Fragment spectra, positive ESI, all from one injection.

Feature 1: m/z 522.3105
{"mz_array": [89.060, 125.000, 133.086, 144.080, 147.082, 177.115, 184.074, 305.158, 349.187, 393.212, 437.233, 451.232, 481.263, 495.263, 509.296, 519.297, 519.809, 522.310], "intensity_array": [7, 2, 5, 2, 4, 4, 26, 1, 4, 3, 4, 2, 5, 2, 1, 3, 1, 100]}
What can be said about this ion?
Fragments with one fitting formula: 133.086 C6H13O3+, 89.060 C4H9O2+. Retention time: 6.2 min.

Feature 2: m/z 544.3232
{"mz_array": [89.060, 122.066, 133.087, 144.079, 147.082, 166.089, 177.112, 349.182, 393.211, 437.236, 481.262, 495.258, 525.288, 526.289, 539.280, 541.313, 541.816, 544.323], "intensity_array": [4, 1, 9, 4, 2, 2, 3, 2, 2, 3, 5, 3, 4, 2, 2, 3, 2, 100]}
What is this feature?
Fragments with one fitting formula: 89.060 C4H9O2+. Retention time: 6.2 min.

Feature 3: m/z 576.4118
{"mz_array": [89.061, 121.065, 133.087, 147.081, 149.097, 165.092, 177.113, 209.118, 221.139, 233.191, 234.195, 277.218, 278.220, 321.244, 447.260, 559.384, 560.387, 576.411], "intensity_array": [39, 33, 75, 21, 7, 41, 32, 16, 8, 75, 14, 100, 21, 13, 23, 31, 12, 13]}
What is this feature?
[M+NH4]+ of C30H54O9; best candidate, uncertain: Anapoe-X-114, CC(C)(C)CC(C)(C)c1ccc(OCCOCCOCCOCCOCCOCCOCCOCCO)cc1. Class: Benzene and substituted derivatives. (p = 0.59). Retention time: 6.6 min.
Possible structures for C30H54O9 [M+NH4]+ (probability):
  59% Anapoe-X-114, CC(C)(C)CC(C)(C)c1ccc(OCCOCCOCCOCCOCCOCCOCCOCCO)cc1
  41% other
Peaks:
  89.061 C4H9O2+
  121.065 C8H9O+
  133.087 C6H13O3+
  147.081 C10H11O+
  149.097 C10H13O+
  165.092 C10H13O2+
  177.113 C8H17O4+
  209.118 C12H17O3+
  221.139 C10H21O5+
  233.191 C16H25O+
  277.218 C18H29O2+
  447.260 C22H39O9+
  576.411 precursor

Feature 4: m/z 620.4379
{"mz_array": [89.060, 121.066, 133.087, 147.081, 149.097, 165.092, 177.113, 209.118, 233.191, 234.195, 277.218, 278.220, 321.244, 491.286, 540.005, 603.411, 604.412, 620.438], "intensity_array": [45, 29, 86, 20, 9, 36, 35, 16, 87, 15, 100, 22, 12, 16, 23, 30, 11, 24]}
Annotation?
[M+NH4]+ of C32H58O10; best candidate, uncertain: Igepal CA, CC(C)(C)CC(C)(C)c1ccc(OCCOCCOCCOCCOCCOCCOCCOCCOCCO)cc1. (p = 0.56). Retention time: 6.6 min.
Possible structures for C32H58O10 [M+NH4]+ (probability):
  56% Igepal CA, CC(C)(C)CC(C)(C)c1ccc(OCCOCCOCCOCCOCCOCCOCCOCCOCCO)cc1
  13% CCCCCCCCc1ccc(OCCOCCOCCOCCOCCOCCOCCOCCOCCO)cc1
  31% other
Peaks:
  89.060 C4H9O2+
  121.066 C8H9O+
  133.087 C6H13O3+
  147.081 C10H11O+
  149.097 C10H13O+
  165.092 C10H13O2+
  177.113 C8H17O4+
  209.118 C12H17O3+
  233.191 C16H25O+
  277.218 C18H29O2+
  321.244 C20H33O3+
  491.286 C24H43O10+
  620.438 precursor

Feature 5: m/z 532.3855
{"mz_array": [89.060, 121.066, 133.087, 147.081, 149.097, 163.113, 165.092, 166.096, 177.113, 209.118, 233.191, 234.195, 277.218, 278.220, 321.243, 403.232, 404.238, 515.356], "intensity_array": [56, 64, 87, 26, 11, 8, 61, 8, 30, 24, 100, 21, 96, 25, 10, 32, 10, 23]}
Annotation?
[M+NH4]+ of C28H50O8, probably CC(C)(C)CC(C)(C)c1ccc(OCCOCCOCCOCCOCCOCCOCCO)cc1. (p = 0.76). Retention time: 6.7 min.
Possible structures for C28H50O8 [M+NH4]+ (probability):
  76% CC(C)(C)CC(C)(C)c1ccc(OCCOCCOCCOCCOCCOCCOCCO)cc1
  24% other
Peaks:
  121.066 C8H9O+
  147.081 C10H11O+
  149.097 C10H13O+
  163.113 C11H15O+
  165.092 C10H13O2+
  209.118 C12H17O3+
  233.191 C16H25O+ (*CCOc1ccc(C(C)(C)CC(C)(C)C)cc1)
  277.218 C18H29O2+ (*CCOCCOc1ccc(C(C)(C)CC(C)(C)C)cc1)

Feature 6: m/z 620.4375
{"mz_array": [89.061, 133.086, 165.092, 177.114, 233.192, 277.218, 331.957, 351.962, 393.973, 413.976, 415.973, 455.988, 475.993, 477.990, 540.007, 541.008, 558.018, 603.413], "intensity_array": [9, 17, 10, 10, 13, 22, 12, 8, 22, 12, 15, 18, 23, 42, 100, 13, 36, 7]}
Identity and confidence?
The ion is C32H62NO10+. This scan alone may not settle the call. Some main peaks are unassigned, so the spectrum may be mixed. Retention time: 6.7 min.

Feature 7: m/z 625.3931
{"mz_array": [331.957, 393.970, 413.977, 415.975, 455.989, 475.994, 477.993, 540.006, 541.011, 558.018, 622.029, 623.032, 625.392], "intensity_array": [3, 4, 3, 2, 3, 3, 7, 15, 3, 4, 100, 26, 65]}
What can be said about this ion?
The ion is C32H58NaO10+. This ion alone may not settle the call. Some main peaks are unassigned, so the spectrum may be mixed. Retention time: 6.7 min.

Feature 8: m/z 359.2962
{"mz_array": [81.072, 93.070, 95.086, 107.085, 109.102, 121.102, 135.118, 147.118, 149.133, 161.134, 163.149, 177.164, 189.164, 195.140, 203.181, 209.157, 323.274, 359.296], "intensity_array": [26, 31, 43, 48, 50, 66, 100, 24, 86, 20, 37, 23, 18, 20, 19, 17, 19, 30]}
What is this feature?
[M+H-H2O]+ of C24H40O3; best candidate, uncertain: Lithocholic acid, CC(CCC(=O)O)C1CCC2C3CCC4CC(O)CCC4(C)C3CCC12C. (p = 0.60). Retention time: 6.7 min.
Possible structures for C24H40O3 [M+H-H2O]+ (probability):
  60% Lithocholic acid, CC(CCC(=O)O)C1CCC2C3CCC4CC(O)CCC4(C)C3CCC12C
  4% CC(CCC(=O)O)C1CCC2C3CCC4CCCC(O)C4(C)C3CCC12C
  3% 7alpha-Hydroxy-5beta-cholan-24-oic Acid, CC(CCC(=O)O)C1CCC2C3C(O)CC4CCCCC4(C)C3CCC12C
  33% other
Peaks:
  93.070 C7H9+
  95.086 C7H11+
  107.085 C8H11+
  109.102 C8H13+
  121.102 C9H13+
  135.118 C10H15+
  147.118 C11H15+
  149.133 C11H17+
  163.149 C12H19+
  177.164 C13H21+
  189.164 C14H21+
  195.140 C12H19O2+
  203.181 C15H23+
  323.274 C24H35+ (loss of 2 H2O)
  359.296 precursor

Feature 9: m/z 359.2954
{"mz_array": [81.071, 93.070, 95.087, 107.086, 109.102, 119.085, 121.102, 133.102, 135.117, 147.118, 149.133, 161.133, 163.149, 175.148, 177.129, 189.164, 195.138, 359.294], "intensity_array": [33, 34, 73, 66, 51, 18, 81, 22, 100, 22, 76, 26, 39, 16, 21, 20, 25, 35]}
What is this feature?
[M+H-H2O]+ of C24H40O3; best candidate, uncertain: Lithocholic acid, CC(CCC(=O)O)C1CCC2C3CCC4CC(O)CCC4(C)C3CCC12C. (p = 0.60). Retention time: 6.8 min.
Possible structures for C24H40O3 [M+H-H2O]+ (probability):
  60% Lithocholic acid, CC(CCC(=O)O)C1CCC2C3CCC4CC(O)CCC4(C)C3CCC12C
  4% CC(CCC(=O)O)C1CCC2C3CCC4CCCC(O)C4(C)C3CCC12C
  3% 7alpha-Hydroxy-5beta-cholan-24-oic Acid, CC(CCC(=O)O)C1CCC2C3C(O)CC4CCCCC4(C)C3CCC12C
  33% other
Peaks:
  81.071 C6H9+
  93.070 C7H9+
  95.087 C7H11+
  107.086 C8H11+
  109.102 C8H13+
  119.085 C9H11+
  121.102 C9H13+
  133.102 C10H13+
  135.117 C10H15+
  147.118 C11H15+
  149.133 C11H17+
  161.133 C12H17+
  163.149 C12H19+
  175.148 C13H19+
  177.129 C12H17O+
  189.164 C14H21+
  195.138 C12H19O2+
  359.294 precursor

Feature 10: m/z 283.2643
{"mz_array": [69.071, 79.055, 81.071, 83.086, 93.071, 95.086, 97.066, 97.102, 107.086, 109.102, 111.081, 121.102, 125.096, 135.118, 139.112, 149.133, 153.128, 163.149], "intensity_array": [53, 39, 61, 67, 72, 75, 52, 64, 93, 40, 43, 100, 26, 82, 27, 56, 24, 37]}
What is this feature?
C18H35O2+; most likely C18H34O2 as [M+H]+. No structure assigned. (p = 0.86). Retention time: 7.0 min.
Peaks:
  69.071 C5H9+
  79.055 C6H7+
  81.071 C6H9+
  83.086 C6H11+
  93.071 C7H9+
  95.086 C7H11+
  97.066 C6H9O+
  97.102 C7H13+
  107.086 C8H11+
  109.102 C8H13+
  111.081 C7H11O+
  121.102 C9H13+
  125.096 C8H13O+
  135.118 C10H15+
  139.112 C9H15O+
  149.133 C11H17+
  153.128 C10H17O+

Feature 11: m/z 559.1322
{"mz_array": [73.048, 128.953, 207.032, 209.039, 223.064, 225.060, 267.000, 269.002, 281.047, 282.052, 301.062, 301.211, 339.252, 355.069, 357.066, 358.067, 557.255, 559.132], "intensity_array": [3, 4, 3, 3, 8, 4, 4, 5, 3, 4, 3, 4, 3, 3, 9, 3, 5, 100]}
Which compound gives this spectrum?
Reads as siloxane background ion. This scan alone may not settle the call. (p = 0.93). Retention time: 8.2 min.

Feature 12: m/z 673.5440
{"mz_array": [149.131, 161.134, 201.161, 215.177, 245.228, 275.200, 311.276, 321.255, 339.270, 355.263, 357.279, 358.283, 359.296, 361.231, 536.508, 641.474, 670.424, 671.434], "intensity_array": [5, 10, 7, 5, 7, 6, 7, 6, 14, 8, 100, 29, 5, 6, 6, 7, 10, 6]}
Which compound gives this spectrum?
The ion is C42H73O6+. This scan alone may not settle the call. Retention time: 9.3 min.

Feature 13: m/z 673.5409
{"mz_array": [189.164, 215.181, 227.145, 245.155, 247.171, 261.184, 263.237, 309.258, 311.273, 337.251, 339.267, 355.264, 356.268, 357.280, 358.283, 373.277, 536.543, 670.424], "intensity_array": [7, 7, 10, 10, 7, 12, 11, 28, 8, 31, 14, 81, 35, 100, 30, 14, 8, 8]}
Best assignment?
Tentative composition C42H73O6+. Class: Steroids and steroid derivatives. (p = 0.69). Retention time: 9.3 min.
Peaks:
  189.164 C14H21+
  245.155 C16H21O2+
  247.171 C16H23O2+
  309.258 C23H33+
  355.264 C24H35O2+
  357.280 C24H37O2+

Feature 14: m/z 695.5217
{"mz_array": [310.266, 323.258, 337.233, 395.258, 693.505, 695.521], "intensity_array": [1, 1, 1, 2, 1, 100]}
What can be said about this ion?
Tentative composition C42H72NaO6+. (p = 0.72). Retention time: 9.3 min.
Peaks:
  310.266 C23H34+•
  395.258 C24H36NaO3+
  695.521 precursor

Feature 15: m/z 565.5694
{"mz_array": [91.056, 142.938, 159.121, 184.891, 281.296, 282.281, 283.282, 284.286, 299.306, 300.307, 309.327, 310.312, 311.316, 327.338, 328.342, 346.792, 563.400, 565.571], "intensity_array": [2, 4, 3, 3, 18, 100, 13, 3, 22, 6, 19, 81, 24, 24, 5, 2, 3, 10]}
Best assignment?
Likely N-[2-(hexadecanoylamino)ethyl]octadecanamide, CCCCCCCCCCCCCCCCCC(=O)NCCNC(=O)CCCCCCCCCCCCCCC or a close isomer (C36H72N2O2, [M+H]+). (p = 0.73). Retention time: 9.4 min.
Possible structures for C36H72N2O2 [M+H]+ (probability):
  73% N-[2-(hexadecanoylamino)ethyl]octadecanamide, CCCCCCCCCCCCCCCCCC(=O)NCCNC(=O)CCCCCCCCCCCCCCC
  27% other
Peaks:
  281.296 C18H37N2+
  282.281 C18H36NO+
  309.327 C20H41N2+
  310.312 C20H40NO+
  327.338 C20H43N2O+
  565.571 precursor

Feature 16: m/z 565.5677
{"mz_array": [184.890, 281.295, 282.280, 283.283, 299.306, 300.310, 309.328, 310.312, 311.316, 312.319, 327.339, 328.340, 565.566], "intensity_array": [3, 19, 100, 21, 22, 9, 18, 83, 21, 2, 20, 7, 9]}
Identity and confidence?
Likely N-[2-(hexadecanoylamino)ethyl]octadecanamide, CCCCCCCCCCCCCCCCCC(=O)NCCNC(=O)CCCCCCCCCCCCCCC or a close isomer (C36H72N2O2, [M+H]+). (p = 0.73). Retention time: 9.4 min.
Possible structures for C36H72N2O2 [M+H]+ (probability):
  73% N-[2-(hexadecanoylamino)ethyl]octadecanamide, CCCCCCCCCCCCCCCCCC(=O)NCCNC(=O)CCCCCCCCCCCCCCC
  27% other
Peaks:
  282.280 C18H36NO+
  309.328 C20H41N2+
  310.312 C20H40NO+
  327.339 C20H43N2O+
  565.566 precursor

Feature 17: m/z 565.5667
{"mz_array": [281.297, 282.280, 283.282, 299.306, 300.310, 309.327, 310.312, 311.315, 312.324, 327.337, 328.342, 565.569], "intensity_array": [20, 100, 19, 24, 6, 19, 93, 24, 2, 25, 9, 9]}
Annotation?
Likely N-[2-(hexadecanoylamino)ethyl]octadecanamide, CCCCCCCCCCCCCCCCCC(=O)NCCNC(=O)CCCCCCCCCCCCCCC or a close isomer (C36H72N2O2, [M+H]+). (p = 0.73). Retention time: 9.5 min.
Possible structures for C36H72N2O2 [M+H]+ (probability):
  73% N-[2-(hexadecanoylamino)ethyl]octadecanamide, CCCCCCCCCCCCCCCCCC(=O)NCCNC(=O)CCCCCCCCCCCCCCC
  27% other
Peaks:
  281.297 C18H37N2+
  282.280 C18H36NO+
  309.327 C20H41N2+
  310.312 C20H40NO+
  565.569 precursor

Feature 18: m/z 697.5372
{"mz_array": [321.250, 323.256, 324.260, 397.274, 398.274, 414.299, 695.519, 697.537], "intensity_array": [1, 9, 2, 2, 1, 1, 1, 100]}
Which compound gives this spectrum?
C42H74NaO6+; most likely C42H74O6 as [M+Na]+. No structure assigned. Class: Steroids and steroid derivatives. (p = 0.81). Retention time: 9.6 min.
Possible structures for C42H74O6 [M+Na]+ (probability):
  14% CCCCCCC(O)CCCCCCCCCCC(=O)OC1CCC2(C)C(CCC3C2CC(O)C2(C)C(C(C)CCC(=O)O)CCC32)C1 (in silico)
  4% CCCCCCC(O)CCCCCCCCCCC(=O)OC1CCC2(C)C(C1)CC(O)C1C2CCC2(C)C(C(C)CCC(=O)O)CCC12 (in silico)
  82% other
Peaks:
  323.256 C18H36NaO3+
  397.274 C24H38NaO3+
  697.537 precursor

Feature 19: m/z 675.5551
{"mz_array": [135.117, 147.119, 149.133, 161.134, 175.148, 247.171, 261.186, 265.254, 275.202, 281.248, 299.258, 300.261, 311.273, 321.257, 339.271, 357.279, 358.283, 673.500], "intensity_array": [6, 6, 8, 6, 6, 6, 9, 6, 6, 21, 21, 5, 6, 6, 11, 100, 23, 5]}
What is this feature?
Tentative composition C42H75O6+. This scan alone may not settle the call. Retention time: 9.6 min.

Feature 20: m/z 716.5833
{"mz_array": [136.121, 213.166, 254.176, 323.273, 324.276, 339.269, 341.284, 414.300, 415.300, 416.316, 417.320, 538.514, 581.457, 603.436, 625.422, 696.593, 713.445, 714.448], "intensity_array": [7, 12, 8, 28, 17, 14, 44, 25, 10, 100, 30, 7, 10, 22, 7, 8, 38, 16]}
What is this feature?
Tentative composition C44H78NO6+. Retention time: 9.7 min.

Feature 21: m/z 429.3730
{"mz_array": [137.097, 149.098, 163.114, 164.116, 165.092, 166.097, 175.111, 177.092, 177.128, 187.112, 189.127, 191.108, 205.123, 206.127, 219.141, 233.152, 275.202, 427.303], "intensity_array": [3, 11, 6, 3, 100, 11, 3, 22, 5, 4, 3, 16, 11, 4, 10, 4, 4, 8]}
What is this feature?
C29H49O2+; most likely C29H48O2 as [M+H]+. No structure assigned. (p = 0.72). Retention time: 9.7 min.
Possible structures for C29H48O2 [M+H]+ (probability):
  30% C=C(C)CCCC(C)CCCC(C)CCCC1(C)CCc2c(C)c(O)c(C)c(C)c2O1
  3% C=C(C)C(CCC(C)CCCC(C)C)CCC1(C)CCc2c(C)c(O)c(C)c(C)c2O1
  67% other
Peaks:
  165.092 C10H13O2+
  177.092 C11H13O2+
  177.128 C12H17O+
  191.108 C12H15O2+
  205.123 C13H17O2+

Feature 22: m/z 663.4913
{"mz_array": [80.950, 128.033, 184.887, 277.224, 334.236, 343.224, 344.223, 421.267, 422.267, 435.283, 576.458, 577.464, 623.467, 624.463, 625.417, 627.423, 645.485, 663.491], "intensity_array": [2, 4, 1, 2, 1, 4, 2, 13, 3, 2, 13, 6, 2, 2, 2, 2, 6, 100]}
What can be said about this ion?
The ion is C36H68N2NaO7+. This scan alone may not settle the call. Retention time: 9.8 min.

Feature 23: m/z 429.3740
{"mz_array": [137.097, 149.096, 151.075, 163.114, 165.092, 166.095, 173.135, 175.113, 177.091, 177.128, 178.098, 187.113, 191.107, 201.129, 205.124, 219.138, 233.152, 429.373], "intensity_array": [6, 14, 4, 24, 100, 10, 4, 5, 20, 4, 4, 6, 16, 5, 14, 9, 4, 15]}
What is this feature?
C29H49O2+; most likely C29H48O2 as [M+H]+. No structure assigned. (p = 0.72). Retention time: 9.9 min.
Possible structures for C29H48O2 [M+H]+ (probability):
  30% C=C(C)CCCC(C)CCCC(C)CCCC1(C)CCc2c(C)c(O)c(C)c(C)c2O1
  3% C=C(C)C(CCC(C)CCCC(C)C)CCC1(C)CCc2c(C)c(O)c(C)c(C)c2O1
  67% other
Peaks:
  137.097 C9H13O+
  149.096 C10H13O+
  165.092 C10H13O2+
  175.113 C12H15O+
  177.091 C11H13O2+
  177.128 C12H17O+
  187.113 C13H15O+
  191.107 C12H15O2+
  205.124 C13H17O2+
  429.373 precursor

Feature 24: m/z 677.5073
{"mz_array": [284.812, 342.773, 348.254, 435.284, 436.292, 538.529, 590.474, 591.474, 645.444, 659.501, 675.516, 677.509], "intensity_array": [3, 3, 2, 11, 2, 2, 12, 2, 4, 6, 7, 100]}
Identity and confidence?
The ion is C37H70N2NaO7+. This scan alone may not settle the call. Retention time: 10.0 min.

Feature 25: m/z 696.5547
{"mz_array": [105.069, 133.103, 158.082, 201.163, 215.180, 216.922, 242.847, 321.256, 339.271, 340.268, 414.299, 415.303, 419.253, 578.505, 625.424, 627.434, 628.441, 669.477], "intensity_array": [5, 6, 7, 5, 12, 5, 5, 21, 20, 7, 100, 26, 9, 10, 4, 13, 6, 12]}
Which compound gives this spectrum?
Tentative composition C39H74N3O7+. This ion alone may not settle the call. (p = 0.85). Retention time: 10.0 min.
Peaks:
  158.082 C7H12NO3+
  215.180 C16H23+
  578.505 C38H64N3O+

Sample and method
Source: Homo sapiens
Instrument: maXis
Preparation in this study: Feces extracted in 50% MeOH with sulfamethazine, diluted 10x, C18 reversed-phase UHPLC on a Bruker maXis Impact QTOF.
Treatment: with buffer
Clinical group: HIV infection with opioid and methamphetamine addiction
Extract: 50% methanol
Material: feces
Method: C18 RP-UHPLC, Bruker maXis Impact
Title: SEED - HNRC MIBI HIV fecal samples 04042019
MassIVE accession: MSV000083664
